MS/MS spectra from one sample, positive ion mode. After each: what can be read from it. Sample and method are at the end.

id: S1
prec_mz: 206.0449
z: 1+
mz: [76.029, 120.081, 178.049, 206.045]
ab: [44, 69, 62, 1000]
Tentative composition C10H8NO4+. This scan alone may not settle the call. RT = 0.8 min

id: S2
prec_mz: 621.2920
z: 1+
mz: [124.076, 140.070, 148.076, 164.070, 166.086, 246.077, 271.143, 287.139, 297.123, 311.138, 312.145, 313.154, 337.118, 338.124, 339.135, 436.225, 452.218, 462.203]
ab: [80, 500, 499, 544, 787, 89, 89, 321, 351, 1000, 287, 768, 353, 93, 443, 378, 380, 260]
Ion C33H41N4O8+, likely [M+H]+ of C33H40N4O8; structure open. Likely class: Tetrapyrroles and derivatives. Confidence 0.96. RT = 3.7 min.
Annotated peaks: m/z 124.076 C7H10NO+; m/z 140.070 C7H10NO2+; m/z 148.076 C9H10NO+; m/z 164.070 C9H10NO2+; m/z 166.086 C9H12NO2+; m/z 246.077 C13H12NO4+; m/z 271.143 C16H19N2O2+; m/z 287.139 C16H19N2O3+; m/z 297.123 C17H17N2O3+; m/z 312.145 C15H22NO6+; m/z 313.154 C18H21N2O3+; m/z 337.118 C19H17N2O4+; m/z 339.135 C19H19N2O4+; m/z 452.218 C25H30N3O5+; m/z 462.203 C26H28N3O5+

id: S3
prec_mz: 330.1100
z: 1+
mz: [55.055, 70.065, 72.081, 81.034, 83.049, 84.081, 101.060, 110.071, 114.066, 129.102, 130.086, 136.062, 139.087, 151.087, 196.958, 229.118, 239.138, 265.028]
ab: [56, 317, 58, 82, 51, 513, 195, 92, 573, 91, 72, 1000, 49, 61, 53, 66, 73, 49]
Low-mass fragments fit 151.087 C8H11N2O+, 136.062 C5H6N5+, 130.086 C6H12NO2+, 129.102 C6H13N2O+, 114.066 C4H8N3O+, 110.071 C5H8N3+, 101.060 C5H9O2+, 84.081 C5H10N+, 83.049 C5H7O+, 81.034 C5H5O+, 72.081 C4H10N+, 70.065 C4H8N+. Possible markers: 136.062 (protonated adenine), 84.081 (lysine or pipecolate immonium), 70.065 (proline immonium). RT = 0.3 min

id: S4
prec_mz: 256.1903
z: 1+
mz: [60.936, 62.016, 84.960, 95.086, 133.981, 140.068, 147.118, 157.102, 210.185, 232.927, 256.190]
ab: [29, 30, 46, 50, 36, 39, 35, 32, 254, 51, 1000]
Tentative composition C14H26NO3+. Likely class: Carboxylic acids and derivatives. Confidence 0.85. RT = 4.4 min.
Possible structures for C14H25NO3 [M+H]+ (probability): 11% CCN(CC)C(=O)C1CCC(C)(C(=O)O)C1(C)C; 89% other
Annotated peaks: m/z 95.086 C7H11+; m/z 157.102 C12H13+ (C2H13NO3 lost); m/z 210.185 C13H24NO+ (CH2O2 lost); m/z 256.190 precursor

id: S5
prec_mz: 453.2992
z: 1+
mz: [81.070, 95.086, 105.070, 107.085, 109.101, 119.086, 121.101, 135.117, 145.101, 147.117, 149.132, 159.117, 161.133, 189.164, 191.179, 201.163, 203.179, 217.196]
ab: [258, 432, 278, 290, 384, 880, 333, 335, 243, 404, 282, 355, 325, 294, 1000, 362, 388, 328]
Tentative composition C29H41O4+. Confidence 0.50. RT = 5.7 min.
Annotated peaks: m/z 81.070 C6H9+; m/z 95.086 C7H11+; m/z 105.070 C8H9+; m/z 107.085 C8H11+; m/z 109.101 C8H13+; m/z 119.086 C9H11+; m/z 121.101 C9H13+; m/z 135.117 C10H15+; m/z 145.101 C11H13+; m/z 147.117 C11H15+; m/z 149.132 C11H17+; m/z 159.117 C12H15+; m/z 161.133 C12H17+; m/z 189.164 C14H21+; m/z 191.179 C14H23+; m/z 201.163 C15H21+; m/z 203.179 C15H23+; m/z 217.196 C16H25+

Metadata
Organism or sample type: Rattus
Mass spectrometer: Q Exactive
Preparation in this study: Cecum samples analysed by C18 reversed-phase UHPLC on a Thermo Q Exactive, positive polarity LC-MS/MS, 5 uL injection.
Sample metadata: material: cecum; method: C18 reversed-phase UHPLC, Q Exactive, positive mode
Title: SEED - Rat Cecum
